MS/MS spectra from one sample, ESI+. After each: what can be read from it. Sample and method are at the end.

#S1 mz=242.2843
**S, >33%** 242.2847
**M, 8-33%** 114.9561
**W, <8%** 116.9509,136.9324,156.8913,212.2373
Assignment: Ion formula probably C16H36N+. Retention 6.9 min.

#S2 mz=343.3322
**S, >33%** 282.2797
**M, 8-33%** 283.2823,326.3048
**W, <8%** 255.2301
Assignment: Neutral losses: NH3 to 326.3048. Likely formula C20H42N2O2 ([M+H]+, ion C20H43N2O2+). Estimated probability 0.99. Retention 7.5 min.
Possible structures for C20H42N2O2 [M+H]+ (probability): N-[2-(2-hydroxyethylamino)ethyl]hexadecanamide, CCCCCCCCCCCCCCCC(=O)NCCNCCO, p=30%; CCCCCCCCCCCCCCCC(=O)N(CCN)CCO (in silico), p=9%; other, p=61%

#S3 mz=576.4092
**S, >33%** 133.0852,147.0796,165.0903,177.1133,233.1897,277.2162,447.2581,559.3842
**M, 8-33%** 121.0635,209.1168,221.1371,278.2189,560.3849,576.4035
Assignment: Neutral losses: NH3 to 559.3842. [M+NH4]+ of C30H54O9; best candidate, uncertain: Anapoe-X-114, CC(C)(C)CC(C)(C)c1ccc(OCCOCCOCCOCCOCCOCCOCCOCCO)cc1. Estimated probability 0.58. Retention 7.9 min.
Possible structures for C30H54O9 [M+NH4]+ (probability): Anapoe-X-114, CC(C)(C)CC(C)(C)c1ccc(OCCOCCOCCOCCOCCOCCOCCOCCO)cc1, p=58%; other, p=42%

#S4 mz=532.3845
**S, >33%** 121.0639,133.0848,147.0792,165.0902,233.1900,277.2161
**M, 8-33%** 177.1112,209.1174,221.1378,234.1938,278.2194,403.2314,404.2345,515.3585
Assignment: Neutral losses: NH3 to 515.3585. Likely CC(C)(C)CC(C)(C)c1ccc(OCCOCCOCCOCCOCCOCCOCCO)cc1 (C28H50O8, [M+NH4]+). Class: Benzene and substituted derivatives. Estimated probability 0.75. Retention 7.9 min.
Possible structures for C28H50O8 [M+NH4]+ (probability): CC(C)(C)CC(C)(C)c1ccc(OCCOCCOCCOCCOCCOCCOCCO)cc1, p=75%; other, p=25%

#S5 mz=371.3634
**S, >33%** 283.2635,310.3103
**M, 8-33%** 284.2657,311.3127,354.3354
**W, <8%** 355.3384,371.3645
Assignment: Neutral losses: NH3 to 354.3354. Likely formula C22H46N2O2 ([M+H]+, ion C22H47N2O2+). Estimated probability 0.96. Retention 8.3 min.
Possible structures for C22H46N2O2 [M+H]+ (probability): N-[2-(2-hydroxyethylamino)ethyl]octadecanamide, CCCCCCCCCCCCCCCCCC(=O)NCCNCCO, p=30%; N-(2-aminoethyl)-N-(2-hydroxyethyl)octadecanamide, CCCCCCCCCCCCCCCCCC(=O)N(CCN)CCO, p=3%; other, p=67%

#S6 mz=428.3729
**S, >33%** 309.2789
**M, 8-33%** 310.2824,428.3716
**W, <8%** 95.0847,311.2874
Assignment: [M]+ of C25H50NO4; a weak lead is CCCCCCCCC=CCCCCCCCC(=O)OCC[N+](C)(CCO)CCO or something close to it. Estimated probability 0.59. Retention 8.3 min.
Possible structures for C25H50NO4 [M]+ (probability): CCCCCCCCC=CCCCCCCCC(=O)OCC[N+](C)(CCO)CCO, p=59%; other, p=41%

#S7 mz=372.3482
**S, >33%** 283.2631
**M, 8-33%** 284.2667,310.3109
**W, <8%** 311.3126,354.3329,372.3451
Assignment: Likely formula C22H45NO3 ([M+H]+, ion C22H46NO3+). Estimated probability 0.82. Retention 8.3 min.
Possible structures for C22H46NO3 [M]+ (probability): 2-hexadecanoyloxyethyl-(2-hydroxyethyl)-dimethylazanium, CCCCCCCCCCCCCCCC(=O)OCC[N+](C)(C)CCO, p=11%; other, p=89%

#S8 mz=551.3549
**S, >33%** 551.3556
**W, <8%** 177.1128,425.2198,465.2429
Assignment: Ion formula probably C31H51O8+. This scan alone may not settle the call. Estimated probability 0.81. Retention 8.4 min.

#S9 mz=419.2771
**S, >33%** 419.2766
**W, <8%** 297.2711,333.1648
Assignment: Ion formula probably C23H40NaO5+. This ion alone may not settle the call. Retention 8.5 min.

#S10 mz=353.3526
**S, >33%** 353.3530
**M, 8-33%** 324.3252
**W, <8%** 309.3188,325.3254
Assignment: Likely formula C22H44N2O ([M+H]+, ion C22H45N2O+). This scan alone may not settle the call. Estimated probability 0.77. Retention 8.5 min.
Possible structures (probability): 2-(2-heptadecyl-4,5-dihydroimidazol-1-yl)ethanol, CCCCCCCCCCCCCCCCCC1=NCCN1CCO as [M+H]+, p=39%; 2-[2-(15-methylhexadecyl)-4,5-dihydroimidazol-1-yl]ethanol, CC(C)CCCCCCCCCCCCCCC1=NCCN1CCO as [M+H]+, p=7%; CCCCCCCCCCCCCCCC1=NCC[N+]1(CC)CCO as [M]+, p=3%; other, p=51%

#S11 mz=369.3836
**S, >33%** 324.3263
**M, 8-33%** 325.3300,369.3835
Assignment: Neutral losses: C2H7N to 324.3263. Likely Stearamidopropyl dimethylamine, CCCCCCCCCCCCCCCCCC(=O)NCCCN(C)C or a close isomer (C23H48N2O, [M+H]+). Estimated probability 0.80. Retention 8.6 min.
Possible structures for C23H48N2O [M+H]+ (probability): Stearamidopropyl dimethylamine, CCCCCCCCCCCCCCCCCC(=O)NCCCN(C)C, p=80%; other, p=20%

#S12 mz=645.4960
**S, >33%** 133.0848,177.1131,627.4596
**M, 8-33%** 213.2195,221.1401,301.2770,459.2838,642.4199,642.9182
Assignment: Candidate ion formulas, none certain: C35H70N2O6P+ (score 0.09, explains 79%). Retention 8.6 min.

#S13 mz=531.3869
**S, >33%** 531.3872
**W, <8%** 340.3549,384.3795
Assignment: Ion formula probably C27H56NaO8+. This ion alone may not settle the call. Retention 8.6 min.

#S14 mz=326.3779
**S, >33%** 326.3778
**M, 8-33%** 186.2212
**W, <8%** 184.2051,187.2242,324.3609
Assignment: Likely Didecyl-dimethylammonium, CCCCCCCCCC[N+](C)(C)CCCCCCCCCC or a close isomer (C22H48N, [M]+). Estimated probability 0.81. Retention 8.8 min.
Possible structures for C22H48N [M]+ (probability): Didecyl-dimethylammonium, CCCCCCCCCC[N+](C)(C)CCCCCCCCCC, p=47%; other, p=53%

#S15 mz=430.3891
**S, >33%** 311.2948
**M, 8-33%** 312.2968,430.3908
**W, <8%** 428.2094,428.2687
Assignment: [M]+ of C25H52NO4; a weak lead is bis(2-hydroxyethyl)-methyl-(2-octadecanoyloxyethyl)azanium, CCCCCCCCCCCCCCCCCC(=O)OCC[N+](C)(CCO)CCO or something close to it. Estimated probability 0.62. Retention 8.9 min.
Possible structures (probability): bis(2-hydroxyethyl)-methyl-(2-octadecanoyloxyethyl)azanium, CCCCCCCCCCCCCCCCCC(=O)OCC[N+](C)(CCO)CCO as [M]+, p=62%; 2-(2-prop-2-enoxyethoxy)ethyl octadecanoate, C=CCOCCOCCOC(=O)CCCCCCCCCCCCCCCCC as [M+NH4]+, p=4%; 2-[2-[2-(methylamino)ethoxy]ethoxy]ethyl octadecanoate, CCCCCCCCCCCCCCCCCC(=O)OCCOCCOCCNC as [M+H]+, p=3%; other, p=31%

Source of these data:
Source given for the study: Homo sapiens
Instrument: maXis
Preparation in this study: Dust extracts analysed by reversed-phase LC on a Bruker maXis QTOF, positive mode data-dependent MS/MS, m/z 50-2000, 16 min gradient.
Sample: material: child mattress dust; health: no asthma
Dataset: Mattress Dust
Tags: asthma
MassIVE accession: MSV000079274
